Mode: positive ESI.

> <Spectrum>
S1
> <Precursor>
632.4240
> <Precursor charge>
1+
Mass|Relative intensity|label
87.0446|29|
89.0602|292|C4H9O2+
101.0601|41|C5H9O2+
125.0962|36|
133.0860|256|C6H13O3+
145.0859|59|C7H13O3+
171.1379|999|C10H19O2+
172.1412|117|
177.1121|35|
189.1122|44|C9H17O4+
227.1274|42|C12H19O4+
END
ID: Tentative composition C29H62NO13+. A better scan would help confirm this. Estimated probability 0.65. Retention 263 s.

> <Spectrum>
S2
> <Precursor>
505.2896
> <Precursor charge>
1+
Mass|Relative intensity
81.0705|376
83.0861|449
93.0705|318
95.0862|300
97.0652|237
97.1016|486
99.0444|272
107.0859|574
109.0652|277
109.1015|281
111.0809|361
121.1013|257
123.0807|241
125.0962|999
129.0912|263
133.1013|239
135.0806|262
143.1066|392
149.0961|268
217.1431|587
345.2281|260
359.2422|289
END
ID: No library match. Ranked ion formulas (unconfirmed): C27H41N2O7+ (100% of fragment height). Fragments with one fitting formula: 149.0961 C10H13O+, 143.1066 C8H15O2+, 133.1013 C10H13+, 129.0912 C7H13O2+, 121.1013 C9H13+, 111.0809 C7H11O+, 109.1015 C8H13+, 109.0652 C7H9O+, 107.0859 C8H11+, 99.0444 C5H7O2+, 97.1016 C7H13+, 97.0652 C6H9O+, 95.0862 C7H11+, 93.0705 C7H9+, 83.0861 C6H11+, 81.0705 C6H9+. Retention 264 s.

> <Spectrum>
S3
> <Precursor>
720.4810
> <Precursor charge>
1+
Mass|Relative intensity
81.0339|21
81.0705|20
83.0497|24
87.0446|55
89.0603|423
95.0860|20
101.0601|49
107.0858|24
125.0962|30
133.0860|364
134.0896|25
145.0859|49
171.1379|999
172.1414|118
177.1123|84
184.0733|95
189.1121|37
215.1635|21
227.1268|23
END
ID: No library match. Ranked ion formulas (unconfirmed): C37H71NO10P+ (88% of fragment height); C39H66N3O9+ (91% of fragment height). Assuming C37H71NO10P+: main product ions: 184.0733 C5H15NO4P+, 171.1379 C10H19O2+, 145.0859 C7H13O3+, 101.0601 C5H9O2+, 87.0446 C4H7O2+. Retention 265 s.

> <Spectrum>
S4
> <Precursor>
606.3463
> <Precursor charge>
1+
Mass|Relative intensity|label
81.0705|160|C6H9+
83.0862|196|C6H11+
93.0703|207|C7H9+
95.0860|207|C7H11+
97.0653|298|C6H9O+
97.1016|481|C7H13+
107.0859|262|C8H11+
111.0807|224|C7H11O+
123.0807|161|
125.0963|812|
139.0753|614|C8H11O2+
167.0702|346|C9H11O3+
171.1016|183|C9H15O3+
189.1121|708|C9H17O4+
213.1119|200|C11H17O4+
227.1276|999|C12H19O4+
245.1379|343|C12H21O5+
369.2275|271|C20H33O6+
383.2059|169|C20H31O7+
387.2394|246|C20H35O7+
415.2324|512|C21H35O8+ loss of C8H17NO4
553.2979|187|
END
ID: Tentative composition C29H52NO12+. Retention 265 s.

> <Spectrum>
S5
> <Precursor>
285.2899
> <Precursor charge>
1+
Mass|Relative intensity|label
86.0969|22|
183.1743|27|
240.2319|999|C15H30NO+ loss of C2H7N
241.2352|202|
285.2897|554|precursor
END
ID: Likely N-[3-(Dimethylamino)propyl]dodecanamide, CCCCCCCCCCCC(=O)NCCCN(C)C or a close isomer (C17H36N2O, [M+H]+). Likely class: Fatty Acyls. Estimated probability 0.90. Retention 265 s.
Chance of each structure for C17H36N2O [M+H]+: N-[3-(Dimethylamino)propyl]dodecanamide, CCCCCCCCCCCC(=O)NCCCN(C)C (90%); none of these (10%)

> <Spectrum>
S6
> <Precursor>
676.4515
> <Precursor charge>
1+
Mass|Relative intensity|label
87.0446|42|C4H7O2+
89.0602|328|C4H9O2+
95.0859|21|
101.0601|47|C5H9O2+
125.0961|37|
133.0860|269|C6H13O3+
134.0894|20|
145.0859|55|C7H13O3+
171.1379|999|C10H19O2+
172.1411|122|
177.1121|56|C8H17O4+
189.1119|43|C9H17O4+
227.1272|44|C12H19O4+
END
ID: C31H66NO14+; most likely C31H62O14 as [M+NH4]+. No structure assigned. A better scan would help confirm this. Estimated probability 0.83. Retention 265 s.
Chance of each structure for C31H62O14 [M+NH4]+: CCCCCCCC(=O)OCCOCCOCCOCCOCCOCCOCC(O)COCCOCCOCCOCCO (in silico) (9%); CCCCCCCC(=O)OCCOCCOCCOCCOCCOCCOCCOCCOCCOCCOCC(O)CO (in silico) (3%); none of these (88%)

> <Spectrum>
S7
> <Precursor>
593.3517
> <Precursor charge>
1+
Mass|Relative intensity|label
81.0705|30|C6H9+
83.0862|31|C6H11+
85.0653|25|C5H9O+
93.0704|35|C7H9+
95.0497|27|C6H7O+
95.0860|40|C7H11+
97.0652|27|C6H9O+
97.1016|40|C7H13+
99.0445|28|C5H7O2+
105.0703|22|C8H9+
107.0859|38|C8H11+
109.0650|31|C7H9O+
109.1016|32|C8H13+
111.0806|25|C7H11O+
123.0807|29|
125.0962|83|
143.1069|21|C8H15O2+
153.0912|21|C9H13O2+
189.1122|41|C9H17O4+
193.1235|21|C12H17O2+
227.1274|40|C12H19O4+
593.3507|999|precursor
END
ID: C27H54NaO12+; most likely C27H54O12 as [M+Na]+. No structure assigned. This ion alone may not settle the call. Estimated probability 0.88. Retention 267 s.

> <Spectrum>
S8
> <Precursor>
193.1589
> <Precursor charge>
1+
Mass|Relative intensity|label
81.0705|70|C6H9+ loss of C7H12O
89.0602|22|
91.0547|38|
93.0704|531|C7H9+ loss of C6H12O
94.0736|42|
95.0860|47|C7H11+ loss of C6H10O
105.0702|65|C8H9+ loss of C5H12O
107.0859|143|C8H11+ loss of C5H10O
119.0857|119|C9H11+ loss of C4H10O
121.1014|26|
133.0648|26|
133.1013|92|C10H13+ loss of C3H8O
135.0442|31|
135.0815|28|
135.1169|999|C10H15+ loss of C3H6O
136.1202|130|
137.0961|26|
147.1167|43|C11H15+ loss of C2H6O
161.0596|39|
175.1481|254|C13H19+ loss of H2O
176.1514|47|
193.1586|57|precursor
END
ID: C13H21O+; most likely C13H20O as [M+H]+. No structure assigned. Estimated probability 0.79. Retention 267 s.
Chance of each structure for C13H20O [M+H]+: Ionone, CC(=O)C=CC1C(C)=CCCC1(C)C (10%); 1-(3-methyl-6-prop-1-en-2-ylcyclohex-2-en-1-yl)propan-2-one, C=C(C)C1CCC(C)=CC1CC(C)=O (5%); pseudoionone, CC(=O)C=CC=C(C)CCC=C(C)C (4%); none of these (81%)

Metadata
Sample origin: Homo sapiens
Acquired on: Q Exactive
Preparation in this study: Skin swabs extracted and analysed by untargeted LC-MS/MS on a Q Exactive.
Sample: material: skin swab
Data set: MS Person Group 2
Tags: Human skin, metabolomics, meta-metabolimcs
